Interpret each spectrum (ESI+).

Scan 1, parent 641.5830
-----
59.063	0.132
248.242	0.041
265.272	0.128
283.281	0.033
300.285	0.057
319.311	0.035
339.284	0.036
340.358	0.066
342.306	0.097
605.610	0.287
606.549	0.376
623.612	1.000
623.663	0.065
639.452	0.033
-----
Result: Tentative composition C38H77N2O5+. Eluted at 8.2 min.

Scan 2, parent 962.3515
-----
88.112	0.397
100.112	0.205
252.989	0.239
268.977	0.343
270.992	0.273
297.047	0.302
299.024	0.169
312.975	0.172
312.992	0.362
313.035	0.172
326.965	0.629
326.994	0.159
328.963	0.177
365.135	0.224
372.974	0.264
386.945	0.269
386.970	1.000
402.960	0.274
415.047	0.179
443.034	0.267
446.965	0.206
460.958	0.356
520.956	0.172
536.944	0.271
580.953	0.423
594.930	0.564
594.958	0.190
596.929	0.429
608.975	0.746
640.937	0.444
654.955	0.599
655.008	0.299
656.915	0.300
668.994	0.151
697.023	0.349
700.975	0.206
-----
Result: Small ions: 100.112 C6H14N+, 88.112 C5H14N+. Eluted at 8.4 min.

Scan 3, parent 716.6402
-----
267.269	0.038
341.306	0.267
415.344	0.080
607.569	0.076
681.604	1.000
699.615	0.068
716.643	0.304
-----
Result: [M+NH4]+ of C42H82O7; a weak lead is CCCCCCCCCCCCCCCCCC(=O)OCC(O)COCC(CO)OC(=O)CCCCCCCCCCCCCCCCC or something close to it. Likely class: Glycerolipids. Estimated probability 0.53. Eluted at 8.3 min.
Annotated peaks: 716.643 precursor | 699.615 C42H83O7+ loss of NH3 | 681.604 C42H81O6+ loss of H2O + NH3 | 607.569 C39H75O4+ loss of C3H11NO3 | 415.344 C24H47O5+ | 341.306 C21H41O3+
Structure candidates for C42H82O7 [M+NH4]+, most likely first: 12% CCCCCCCCCCCCCCCCCC(=O)OCC(O)COCC(O)COC(=O)CCCCCCCCCCCCCCCCC | 7% CCCCCCCCCCCCCCCCCC(=O)OCC(COCC(O)CO)OC(=O)CCCCCCCCCCCCCCCCC | 6% CCCCCCCCCCCCCCCCCC(=O)OC(CO)COCC(CO)OC(=O)CCCCCCCCCCCCCCCCC | 4% CCCCCCCCCCCCCCCCCC(=O)OCC(O)COCC(CO)OC(=O)CCCCCCCCCCCCCCCCC | 3% CCCCCCCCCCCCCCCCCC(=O)OCC(COC(=O)CCCCCCCCCCCCCCCCC)OCC(O)CO (in silico) | 68% none of these

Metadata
Run type: pooled QC
Dataset: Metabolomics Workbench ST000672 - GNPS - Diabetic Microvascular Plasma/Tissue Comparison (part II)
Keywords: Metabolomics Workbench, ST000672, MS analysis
